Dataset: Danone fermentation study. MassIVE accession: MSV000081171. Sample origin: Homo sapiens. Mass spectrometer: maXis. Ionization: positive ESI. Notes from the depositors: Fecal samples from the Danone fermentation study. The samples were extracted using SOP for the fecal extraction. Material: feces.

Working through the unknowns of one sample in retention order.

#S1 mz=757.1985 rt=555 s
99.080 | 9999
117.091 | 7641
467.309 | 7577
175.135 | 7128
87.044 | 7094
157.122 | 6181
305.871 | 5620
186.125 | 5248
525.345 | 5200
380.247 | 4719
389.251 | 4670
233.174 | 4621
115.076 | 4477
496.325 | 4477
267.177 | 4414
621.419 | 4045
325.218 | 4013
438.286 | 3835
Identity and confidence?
Small ions: 115.076 C6H11O2+, 87.044 C4H7O2+.

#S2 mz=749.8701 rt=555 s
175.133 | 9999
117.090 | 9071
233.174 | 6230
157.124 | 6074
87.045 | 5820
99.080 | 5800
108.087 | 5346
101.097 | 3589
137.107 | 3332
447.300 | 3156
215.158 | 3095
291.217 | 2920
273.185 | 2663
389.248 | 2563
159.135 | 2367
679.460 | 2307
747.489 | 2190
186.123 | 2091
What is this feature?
Small ions: 137.107 C8H13N2+, 101.097 C6H13O+.

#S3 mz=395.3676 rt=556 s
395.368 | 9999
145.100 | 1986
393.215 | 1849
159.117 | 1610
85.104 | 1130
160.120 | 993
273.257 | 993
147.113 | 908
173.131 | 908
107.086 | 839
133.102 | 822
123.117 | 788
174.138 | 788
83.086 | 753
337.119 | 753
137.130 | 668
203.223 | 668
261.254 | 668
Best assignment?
Ion formula probably C29H47+.

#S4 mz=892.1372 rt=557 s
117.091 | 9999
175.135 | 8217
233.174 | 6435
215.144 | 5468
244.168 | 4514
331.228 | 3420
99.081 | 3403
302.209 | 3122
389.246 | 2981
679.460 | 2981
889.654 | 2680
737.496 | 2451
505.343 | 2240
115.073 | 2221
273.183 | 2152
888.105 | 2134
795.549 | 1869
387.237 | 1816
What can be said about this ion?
Small ions: 99.081 C6H11O+.

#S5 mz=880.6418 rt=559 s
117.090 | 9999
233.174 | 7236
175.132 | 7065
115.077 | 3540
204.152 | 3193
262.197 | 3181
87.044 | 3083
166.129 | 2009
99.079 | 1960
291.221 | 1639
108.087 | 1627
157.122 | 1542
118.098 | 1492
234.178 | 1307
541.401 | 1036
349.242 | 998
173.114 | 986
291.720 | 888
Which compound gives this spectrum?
Small ions: 157.122 C9H17O2+, 87.044 C4H7O2+.

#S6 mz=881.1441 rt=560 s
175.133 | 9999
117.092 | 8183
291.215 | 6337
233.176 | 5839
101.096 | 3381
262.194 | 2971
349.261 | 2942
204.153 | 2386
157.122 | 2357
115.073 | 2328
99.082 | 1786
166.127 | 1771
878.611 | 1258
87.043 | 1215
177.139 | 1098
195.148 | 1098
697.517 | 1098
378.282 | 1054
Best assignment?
Small ions: 117.092 C6H13O2+, 101.096 C6H13O+, 87.043 C4H7O2+.

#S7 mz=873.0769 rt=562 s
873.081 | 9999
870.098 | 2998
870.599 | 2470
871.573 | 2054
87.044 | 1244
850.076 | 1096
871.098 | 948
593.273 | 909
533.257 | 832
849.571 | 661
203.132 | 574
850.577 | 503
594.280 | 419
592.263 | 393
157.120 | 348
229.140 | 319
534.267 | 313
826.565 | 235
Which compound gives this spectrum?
Small ions: 87.044 C4H7O2+.

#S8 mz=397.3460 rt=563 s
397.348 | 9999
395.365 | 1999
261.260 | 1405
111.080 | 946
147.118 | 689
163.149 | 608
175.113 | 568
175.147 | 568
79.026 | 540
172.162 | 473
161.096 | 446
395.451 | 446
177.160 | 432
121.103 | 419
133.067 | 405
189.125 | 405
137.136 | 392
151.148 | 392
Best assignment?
Ion formula probably C28H45O+.

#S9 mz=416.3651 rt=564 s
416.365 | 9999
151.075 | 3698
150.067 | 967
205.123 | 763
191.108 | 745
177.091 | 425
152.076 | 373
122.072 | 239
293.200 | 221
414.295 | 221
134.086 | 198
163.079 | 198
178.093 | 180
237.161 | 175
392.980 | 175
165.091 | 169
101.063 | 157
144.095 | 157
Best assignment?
Tentative formulas, best first: C24H51NO2P+ 0.10.

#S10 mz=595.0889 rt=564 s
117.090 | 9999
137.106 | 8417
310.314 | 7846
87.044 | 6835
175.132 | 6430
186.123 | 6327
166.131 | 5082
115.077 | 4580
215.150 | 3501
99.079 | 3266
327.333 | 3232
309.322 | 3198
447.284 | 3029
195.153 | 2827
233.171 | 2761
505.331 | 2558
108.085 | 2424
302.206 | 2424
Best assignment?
Small ions: 137.106 C8H13N2+, 87.044 C4H7O2+.

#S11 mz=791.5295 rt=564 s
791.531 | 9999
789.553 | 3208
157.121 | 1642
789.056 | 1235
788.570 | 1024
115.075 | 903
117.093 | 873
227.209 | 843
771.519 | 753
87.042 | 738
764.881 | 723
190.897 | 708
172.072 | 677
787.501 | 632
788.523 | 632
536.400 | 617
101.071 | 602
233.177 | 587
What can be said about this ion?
Losses from the precursor: HF to 771.519. Small ions: 115.075 C6H11O2+, 101.071 C4H9N2O+.

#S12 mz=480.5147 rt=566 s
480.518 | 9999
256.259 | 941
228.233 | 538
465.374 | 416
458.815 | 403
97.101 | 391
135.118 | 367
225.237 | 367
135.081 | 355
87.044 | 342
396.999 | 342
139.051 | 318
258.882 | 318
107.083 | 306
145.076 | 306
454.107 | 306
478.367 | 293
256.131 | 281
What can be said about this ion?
Small ions: 145.076 C9H9N2+, 135.081 C9H11O+, 97.101 C7H13+, 87.044 C4H7O2+.

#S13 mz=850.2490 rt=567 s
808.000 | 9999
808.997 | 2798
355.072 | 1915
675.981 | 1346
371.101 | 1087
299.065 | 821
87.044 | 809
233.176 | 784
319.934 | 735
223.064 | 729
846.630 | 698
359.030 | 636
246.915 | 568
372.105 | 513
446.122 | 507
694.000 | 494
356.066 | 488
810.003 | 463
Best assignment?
Reads as siloxane background ion. A better scan would help confirm this.

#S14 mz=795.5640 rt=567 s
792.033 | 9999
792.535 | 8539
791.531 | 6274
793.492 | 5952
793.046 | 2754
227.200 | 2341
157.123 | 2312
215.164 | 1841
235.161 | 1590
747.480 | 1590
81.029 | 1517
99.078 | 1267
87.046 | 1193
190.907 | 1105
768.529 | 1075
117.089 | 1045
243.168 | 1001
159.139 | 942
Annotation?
Small ions: 157.123 C9H17O2+.

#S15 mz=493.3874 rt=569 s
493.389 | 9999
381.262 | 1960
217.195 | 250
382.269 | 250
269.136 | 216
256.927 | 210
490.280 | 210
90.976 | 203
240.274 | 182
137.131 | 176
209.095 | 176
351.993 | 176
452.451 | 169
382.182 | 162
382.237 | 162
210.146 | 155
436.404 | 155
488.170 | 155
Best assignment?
C28H54NaO5+; most likely C28H54O5 as [M+Na]+. No structure assigned. A better scan would help confirm this.
Fragment ions: 493.389 = C28H54NaO5+ (precursor) | 381.262 = C20H38NaO5+ (C8H16 lost) | 269.136 = C12H22NaO5+ | 217.195 = C16H25+
Structure candidates for C28H54O5 [M+Na]+, most likely first: 0.15 2-ethylhexyl 6-[6-(2-ethylhexoxy)-6-oxohexoxy]hexanoate, CCCCC(CC)COC(=O)CCCCCOCCCCCC(=O)OCC(CC)CCCC | 0.85 none of these

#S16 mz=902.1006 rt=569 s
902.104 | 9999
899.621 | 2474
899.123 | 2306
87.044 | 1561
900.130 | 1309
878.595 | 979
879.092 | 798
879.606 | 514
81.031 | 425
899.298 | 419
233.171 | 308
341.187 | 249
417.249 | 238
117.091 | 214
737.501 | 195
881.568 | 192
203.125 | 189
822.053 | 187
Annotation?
Small ions: 117.091 C6H13O2+, 87.044 C4H7O2+.

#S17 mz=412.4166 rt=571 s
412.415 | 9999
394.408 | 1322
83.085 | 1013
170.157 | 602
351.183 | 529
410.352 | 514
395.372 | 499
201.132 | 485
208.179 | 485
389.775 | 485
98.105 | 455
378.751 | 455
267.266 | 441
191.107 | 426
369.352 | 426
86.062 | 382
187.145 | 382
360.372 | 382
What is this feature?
Ion formula probably C26H54NO2+. A better scan would help confirm this.

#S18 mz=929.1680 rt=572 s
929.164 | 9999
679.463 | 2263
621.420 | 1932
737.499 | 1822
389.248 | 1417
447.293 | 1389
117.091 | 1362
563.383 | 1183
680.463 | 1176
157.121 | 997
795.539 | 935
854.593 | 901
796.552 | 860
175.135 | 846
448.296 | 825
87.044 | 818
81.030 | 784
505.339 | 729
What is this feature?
Small ions: 117.091 C6H13O2+, 87.044 C4H7O2+.

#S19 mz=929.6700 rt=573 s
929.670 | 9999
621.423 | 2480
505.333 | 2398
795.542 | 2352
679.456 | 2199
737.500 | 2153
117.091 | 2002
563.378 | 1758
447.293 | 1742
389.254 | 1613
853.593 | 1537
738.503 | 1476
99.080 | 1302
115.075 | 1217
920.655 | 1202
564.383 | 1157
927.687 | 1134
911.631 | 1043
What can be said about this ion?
No confident match or formula.

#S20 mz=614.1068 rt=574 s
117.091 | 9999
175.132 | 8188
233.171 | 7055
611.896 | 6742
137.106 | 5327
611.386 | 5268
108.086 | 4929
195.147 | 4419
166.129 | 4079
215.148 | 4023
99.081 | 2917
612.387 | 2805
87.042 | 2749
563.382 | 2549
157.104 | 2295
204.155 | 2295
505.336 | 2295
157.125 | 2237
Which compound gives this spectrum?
Unassigned.

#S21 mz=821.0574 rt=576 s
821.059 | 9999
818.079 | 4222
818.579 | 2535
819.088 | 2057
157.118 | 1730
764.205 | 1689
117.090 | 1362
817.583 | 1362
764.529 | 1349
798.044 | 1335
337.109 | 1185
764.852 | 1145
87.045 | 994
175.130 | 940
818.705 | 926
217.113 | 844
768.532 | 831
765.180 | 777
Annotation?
Small ions: 87.045 C4H7O2+.

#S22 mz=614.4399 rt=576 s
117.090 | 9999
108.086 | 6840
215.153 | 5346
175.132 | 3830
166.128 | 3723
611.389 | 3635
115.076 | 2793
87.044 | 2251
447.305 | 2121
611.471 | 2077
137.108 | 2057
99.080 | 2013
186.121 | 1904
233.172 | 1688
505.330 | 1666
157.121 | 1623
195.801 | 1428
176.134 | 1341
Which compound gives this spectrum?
Small ions: 137.108 C8H13N2+, 115.076 C6H11O2+, 87.044 C4H7O2+.

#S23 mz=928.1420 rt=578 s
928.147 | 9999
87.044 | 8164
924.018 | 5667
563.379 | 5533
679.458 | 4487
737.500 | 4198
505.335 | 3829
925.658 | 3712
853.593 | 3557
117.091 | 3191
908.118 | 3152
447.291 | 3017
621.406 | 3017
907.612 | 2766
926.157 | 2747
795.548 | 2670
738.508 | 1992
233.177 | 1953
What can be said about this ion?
Small ions: 117.091 C6H13O2+, 87.044 C4H7O2+.

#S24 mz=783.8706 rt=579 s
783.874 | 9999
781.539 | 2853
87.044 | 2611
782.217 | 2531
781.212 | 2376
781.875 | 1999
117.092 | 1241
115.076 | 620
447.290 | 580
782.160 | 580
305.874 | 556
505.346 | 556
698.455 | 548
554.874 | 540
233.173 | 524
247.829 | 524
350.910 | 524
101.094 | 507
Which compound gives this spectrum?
Small ions: 115.076 C6H11O2+, 87.044 C4H7O2+.

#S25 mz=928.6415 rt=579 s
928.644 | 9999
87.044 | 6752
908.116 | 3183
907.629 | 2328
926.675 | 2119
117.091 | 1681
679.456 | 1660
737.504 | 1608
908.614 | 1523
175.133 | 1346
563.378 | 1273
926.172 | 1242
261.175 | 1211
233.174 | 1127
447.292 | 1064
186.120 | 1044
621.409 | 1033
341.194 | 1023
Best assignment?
Small ions: 117.091 C6H13O2+, 87.044 C4H7O2+.
